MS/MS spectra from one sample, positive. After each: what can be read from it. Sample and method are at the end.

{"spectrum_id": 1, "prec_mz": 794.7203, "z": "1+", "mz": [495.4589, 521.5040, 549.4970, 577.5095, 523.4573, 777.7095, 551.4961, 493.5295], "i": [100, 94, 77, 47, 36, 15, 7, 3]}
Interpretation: Ion formula probably C49H96NO6+. RT = 27.1 min

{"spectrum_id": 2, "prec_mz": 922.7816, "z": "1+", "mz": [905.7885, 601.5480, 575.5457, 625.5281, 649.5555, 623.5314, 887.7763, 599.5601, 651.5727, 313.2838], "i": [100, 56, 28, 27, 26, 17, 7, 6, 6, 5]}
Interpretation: Ion formula C59H104NO6+; adduct and structure open. This scan alone may not settle the call. RT = 27.0 min

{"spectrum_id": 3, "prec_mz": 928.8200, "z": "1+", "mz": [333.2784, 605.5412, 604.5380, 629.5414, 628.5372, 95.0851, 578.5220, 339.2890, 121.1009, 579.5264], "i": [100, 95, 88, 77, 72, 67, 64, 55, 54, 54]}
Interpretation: Ion formula probably C59H108NO6+. RT = 27.9 min

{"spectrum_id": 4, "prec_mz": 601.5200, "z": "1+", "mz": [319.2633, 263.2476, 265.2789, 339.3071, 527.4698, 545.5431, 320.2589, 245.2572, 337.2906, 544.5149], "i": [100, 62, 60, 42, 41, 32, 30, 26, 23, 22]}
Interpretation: Ion formula probably C39H69O4+. This scan alone may not settle the call. RT = 27.2 min

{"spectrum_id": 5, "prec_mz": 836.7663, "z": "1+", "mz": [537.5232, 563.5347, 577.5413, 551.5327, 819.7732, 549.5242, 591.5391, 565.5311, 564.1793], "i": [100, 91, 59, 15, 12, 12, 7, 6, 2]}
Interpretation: Ion formula probably C52H102NO6+. RT = 27.8 min.
Assigned peaks: 537.5232 C35H69O3+; 549.5242 C36H69O3+

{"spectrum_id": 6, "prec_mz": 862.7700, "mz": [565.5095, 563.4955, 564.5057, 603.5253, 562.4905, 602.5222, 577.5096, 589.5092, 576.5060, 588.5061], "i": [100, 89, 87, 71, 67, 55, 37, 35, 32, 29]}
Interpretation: Ion formula probably C54H102NO6+. The selected precursor is its M+2 isotope peak. RT = 27.4 min

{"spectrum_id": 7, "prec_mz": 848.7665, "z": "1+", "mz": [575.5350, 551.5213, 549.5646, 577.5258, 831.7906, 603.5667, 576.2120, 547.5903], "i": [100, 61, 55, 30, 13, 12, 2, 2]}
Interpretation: Ion formula C53H102NO6+; adduct and structure open. This scan alone may not settle the call. RT = 27.7 min

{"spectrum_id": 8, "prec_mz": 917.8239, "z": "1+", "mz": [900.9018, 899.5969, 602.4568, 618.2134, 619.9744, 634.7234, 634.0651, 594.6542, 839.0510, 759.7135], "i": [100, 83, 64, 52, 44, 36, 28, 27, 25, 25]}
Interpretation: Ion formula probably C57H109N2O6+. This scan alone may not settle the call. Much of the strong signal is not assigned to this ion. RT = 28.0 min

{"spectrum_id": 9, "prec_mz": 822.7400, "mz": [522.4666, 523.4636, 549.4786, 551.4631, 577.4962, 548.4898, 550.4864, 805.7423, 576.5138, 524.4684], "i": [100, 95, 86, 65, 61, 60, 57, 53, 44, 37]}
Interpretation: Ion formula probably C51H98NO6+. The selected precursor is its M+2 isotope peak. RT = 27.1 min

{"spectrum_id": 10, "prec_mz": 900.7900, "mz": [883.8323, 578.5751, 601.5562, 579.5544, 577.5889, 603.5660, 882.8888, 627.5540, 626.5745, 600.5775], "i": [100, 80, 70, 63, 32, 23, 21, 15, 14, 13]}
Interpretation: Ion formula probably C57H104NO6+. The selected precursor is its M+2 isotope peak. RT = 27.5 min

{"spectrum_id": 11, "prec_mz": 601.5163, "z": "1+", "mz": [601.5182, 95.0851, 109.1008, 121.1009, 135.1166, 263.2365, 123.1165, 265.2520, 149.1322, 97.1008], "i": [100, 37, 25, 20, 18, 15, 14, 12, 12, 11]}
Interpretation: Ion formula probably C39H69O4+. RT = 27.8 min.
Assigned peaks: 95.0851 C7H11+; 97.1008 C7H13+; 109.1008 C8H13+; 121.1009 C9H13+; 123.1165 C9H15+; 135.1166 C10H15+; 149.1322 C11H17+; 263.2365 C18H31O+; 265.2520 C18H33O+; 601.5182 C39H69O4+ precursor

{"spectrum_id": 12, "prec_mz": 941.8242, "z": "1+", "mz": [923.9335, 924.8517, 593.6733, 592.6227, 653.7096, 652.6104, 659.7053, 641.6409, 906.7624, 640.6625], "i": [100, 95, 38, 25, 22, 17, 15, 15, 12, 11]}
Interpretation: Ion formula probably C59H109N2O6+. Another ion of the same compound would help confirm this. RT = 27.7 min

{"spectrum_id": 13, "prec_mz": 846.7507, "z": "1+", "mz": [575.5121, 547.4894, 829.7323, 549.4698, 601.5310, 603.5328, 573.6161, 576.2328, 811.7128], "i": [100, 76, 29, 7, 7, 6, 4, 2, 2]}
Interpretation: Ion formula probably C53H100NO6+. RT = 27.1 min

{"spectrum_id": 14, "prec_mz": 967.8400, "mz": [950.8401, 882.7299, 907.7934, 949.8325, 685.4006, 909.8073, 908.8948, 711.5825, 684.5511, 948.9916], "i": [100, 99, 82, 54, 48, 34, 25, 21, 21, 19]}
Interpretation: Ion formula probably C61H111N2O6+. Another ion of the same compound would help confirm this. RT = 28.0 min

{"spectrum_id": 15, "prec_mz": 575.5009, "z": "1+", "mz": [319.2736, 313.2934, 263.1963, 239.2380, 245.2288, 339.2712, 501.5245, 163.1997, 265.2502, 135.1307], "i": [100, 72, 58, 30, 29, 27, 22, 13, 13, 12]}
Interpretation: Ion formula C37H67O4+; adduct and structure open. This scan alone may not settle the call. Much of the strong signal is not assigned to this ion. RT = 27.7 min

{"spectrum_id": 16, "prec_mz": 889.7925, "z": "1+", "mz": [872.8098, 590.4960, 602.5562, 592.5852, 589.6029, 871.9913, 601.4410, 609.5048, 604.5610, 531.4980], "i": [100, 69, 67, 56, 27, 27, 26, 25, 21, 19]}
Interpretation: Ion formula probably C55H105N2O6+. Another ion of the same compound would help confirm this. RT = 27.7 min

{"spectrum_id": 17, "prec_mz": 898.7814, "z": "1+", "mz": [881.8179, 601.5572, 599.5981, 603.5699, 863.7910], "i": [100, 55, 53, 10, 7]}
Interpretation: Ion formula probably C57H104NO6+. This scan alone may not settle the call. RT = 27.2 min

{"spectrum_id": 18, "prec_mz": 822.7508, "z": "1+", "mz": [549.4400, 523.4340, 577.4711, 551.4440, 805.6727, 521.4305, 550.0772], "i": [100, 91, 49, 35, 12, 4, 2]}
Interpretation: Ion formula probably C51H100NO6+. Much of the strong signal is not assigned to this ion. RT = 27.7 min

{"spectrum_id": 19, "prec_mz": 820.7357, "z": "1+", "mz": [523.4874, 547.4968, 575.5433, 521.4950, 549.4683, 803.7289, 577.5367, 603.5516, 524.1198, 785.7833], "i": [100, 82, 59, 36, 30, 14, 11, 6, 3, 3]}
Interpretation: Ion formula probably C51H98NO6+. This scan alone may not settle the call. RT = 27.2 min

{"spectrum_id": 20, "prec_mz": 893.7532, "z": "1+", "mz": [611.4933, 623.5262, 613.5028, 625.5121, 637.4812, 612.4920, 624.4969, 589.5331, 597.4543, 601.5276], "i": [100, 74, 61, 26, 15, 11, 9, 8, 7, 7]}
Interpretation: Ion formula C56H102NaO6+; adduct and structure open. This scan alone may not settle the call. RT = 27.9 min

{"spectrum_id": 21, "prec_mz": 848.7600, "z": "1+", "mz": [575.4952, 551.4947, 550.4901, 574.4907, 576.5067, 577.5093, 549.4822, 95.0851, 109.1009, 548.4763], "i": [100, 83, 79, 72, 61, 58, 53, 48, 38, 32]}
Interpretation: Ion formula C53H100NO6+; adduct and structure open. The selected precursor is its M+2 isotope peak. RT = 27.3 min

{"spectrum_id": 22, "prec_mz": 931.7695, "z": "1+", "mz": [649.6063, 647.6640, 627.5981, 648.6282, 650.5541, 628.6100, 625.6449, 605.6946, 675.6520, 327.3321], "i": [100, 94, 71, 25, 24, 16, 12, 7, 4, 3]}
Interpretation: Ion formula C59H104NaO6+; adduct and structure open. This scan alone may not settle the call. RT = 27.9 min

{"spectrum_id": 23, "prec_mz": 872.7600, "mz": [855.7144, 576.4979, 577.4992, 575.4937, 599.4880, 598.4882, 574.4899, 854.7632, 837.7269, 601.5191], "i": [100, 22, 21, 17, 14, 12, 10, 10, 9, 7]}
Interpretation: Ion formula C55H100NO6+; adduct and structure open. The selected precursor is its M+2 isotope peak. RT = 26.9 min

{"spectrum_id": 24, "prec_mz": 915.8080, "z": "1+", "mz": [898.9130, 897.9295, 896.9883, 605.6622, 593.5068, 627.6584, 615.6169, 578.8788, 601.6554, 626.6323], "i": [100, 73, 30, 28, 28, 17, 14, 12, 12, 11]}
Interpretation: Ion formula probably C57H107N2O6+. Another ion of the same compound would help confirm this. Much of the strong signal is not assigned to this ion. RT = 27.6 min

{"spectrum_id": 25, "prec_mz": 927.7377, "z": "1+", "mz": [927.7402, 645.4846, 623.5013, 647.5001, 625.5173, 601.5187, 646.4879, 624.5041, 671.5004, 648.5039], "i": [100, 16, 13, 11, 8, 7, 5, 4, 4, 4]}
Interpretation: Ion formula probably C59H100NaO6+. RT = 27.1 min.
Assigned peaks: 601.5187 C39H69O4+; 671.5004 C43H68NaO4+; 927.7402 C59H100NaO6+ precursor

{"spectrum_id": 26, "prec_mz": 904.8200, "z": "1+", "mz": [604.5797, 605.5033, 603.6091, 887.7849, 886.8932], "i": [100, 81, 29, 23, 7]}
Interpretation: Ion formula probably C57H108NO6+. The selected precursor is its M+2 isotope peak. RT = 28.0 min

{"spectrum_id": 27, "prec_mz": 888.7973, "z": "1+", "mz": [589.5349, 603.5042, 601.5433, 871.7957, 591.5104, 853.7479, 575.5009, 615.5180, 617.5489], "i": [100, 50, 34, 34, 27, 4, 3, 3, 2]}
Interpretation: Ion formula probably C56H106NO6+. RT = 27.8 min

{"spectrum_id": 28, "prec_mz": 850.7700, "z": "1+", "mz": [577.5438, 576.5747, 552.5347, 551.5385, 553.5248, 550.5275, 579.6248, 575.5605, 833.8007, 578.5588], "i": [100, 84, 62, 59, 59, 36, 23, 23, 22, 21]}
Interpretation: Ion formula probably C53H102NO6+. The selected precursor is its M+2 isotope peak. RT = 27.7 min

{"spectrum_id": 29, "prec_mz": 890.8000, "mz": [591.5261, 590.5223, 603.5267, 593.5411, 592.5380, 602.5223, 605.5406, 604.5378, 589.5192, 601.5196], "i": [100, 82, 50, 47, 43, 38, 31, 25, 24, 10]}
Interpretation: Ion formula C56H106NO6+; adduct and structure open. The selected precursor is its M+2 isotope peak. RT = 27.8 min

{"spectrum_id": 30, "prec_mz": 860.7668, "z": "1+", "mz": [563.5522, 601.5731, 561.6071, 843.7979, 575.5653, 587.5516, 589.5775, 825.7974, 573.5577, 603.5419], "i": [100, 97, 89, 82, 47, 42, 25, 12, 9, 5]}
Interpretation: Ion formula probably C54H102NO6+. RT = 27.4 min

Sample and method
Source: Homo sapiens
Acquired on: LTQ Velos ETD
Method: LC-MS/MS lipidomics, positive mode
Material: blood plasma
Clinical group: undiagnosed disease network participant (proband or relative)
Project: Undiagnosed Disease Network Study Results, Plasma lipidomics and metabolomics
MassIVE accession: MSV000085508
